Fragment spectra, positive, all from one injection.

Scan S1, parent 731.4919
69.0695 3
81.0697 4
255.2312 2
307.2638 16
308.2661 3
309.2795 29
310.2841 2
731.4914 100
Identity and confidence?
Small ions: 81.0697 C6H9+, 69.0695 C5H9+. RT = 1519 s

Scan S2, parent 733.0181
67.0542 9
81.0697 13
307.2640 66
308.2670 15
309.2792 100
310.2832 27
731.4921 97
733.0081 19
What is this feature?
Small ions: 81.0697 C6H9+, 67.0542 C5H7+. RT = 1516 s

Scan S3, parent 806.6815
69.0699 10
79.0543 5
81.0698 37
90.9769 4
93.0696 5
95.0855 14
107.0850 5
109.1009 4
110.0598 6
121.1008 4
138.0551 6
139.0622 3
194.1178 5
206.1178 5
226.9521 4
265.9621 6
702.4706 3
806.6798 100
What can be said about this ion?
Small ions: 121.1008 C9H13+, 109.1009 C8H13+, 107.0850 C8H11+, 95.0855 C7H11+, 93.0696 C7H9+, 81.0698 C6H9+, 79.0543 C6H7+, 69.0699 C5H9+. RT = 1641 s

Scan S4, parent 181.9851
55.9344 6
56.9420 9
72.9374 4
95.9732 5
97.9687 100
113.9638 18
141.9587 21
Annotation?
Likely inorganic or metal-containing ion. (p = 0.80). RT = 1670 s

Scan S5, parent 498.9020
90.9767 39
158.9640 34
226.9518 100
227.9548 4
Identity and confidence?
Likely salt cluster ion: C7H3O10F6Na6+. (p = 0.96). RT = 1643 s

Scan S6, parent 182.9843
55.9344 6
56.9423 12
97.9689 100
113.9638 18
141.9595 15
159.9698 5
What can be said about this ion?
Likely inorganic or metal-containing ion. (p = 0.80). RT = 1688 s

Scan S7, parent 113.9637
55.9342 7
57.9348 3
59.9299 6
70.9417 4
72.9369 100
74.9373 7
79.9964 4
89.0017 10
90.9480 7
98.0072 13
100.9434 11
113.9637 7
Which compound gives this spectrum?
Likely inorganic or metal-containing ion. (p = 0.80). RT = 1646 s

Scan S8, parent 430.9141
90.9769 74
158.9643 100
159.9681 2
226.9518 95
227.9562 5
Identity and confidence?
Likely salt cluster ion: C6H6O12Na7+. (p = 0.84). RT = 1643 s

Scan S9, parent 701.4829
226.9527 1
283.2638 3 C18H35O2+
309.2795 2 C20H37O2+
310.2829 1
420.2161 1
634.4077 1
635.4159 1
701.4822 100 C36H70NaO11+ (precursor)
Which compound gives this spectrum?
Best ion formula, uncertain: C36H70NaO11+. (p = 0.66). RT = 1585 s.
Possible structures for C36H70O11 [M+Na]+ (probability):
47% CCCCCCCCC=CCCCCCCCC(=O)OCCOCCOCCOCCOCCOCCOCCOCCOCCO
53% something else

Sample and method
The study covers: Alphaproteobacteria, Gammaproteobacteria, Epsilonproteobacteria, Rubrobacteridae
MS platform: maXis
Study design: Sixty difficult-to-grow marine and terrestrial bacterial strains from four phyla were cultivated and their intracellular metabolomes profiled by LC-MS/MS. The aim was to compare metabolic potential across strains and phyla and pre-select promising producers of novel natural products. The design has one extract per strain and no treatment groups.
Run details: extract: acetone extract of biomass; method: C18 reversed phase, positive ESI, maXis QToF; material: bacterial cells
Dataset: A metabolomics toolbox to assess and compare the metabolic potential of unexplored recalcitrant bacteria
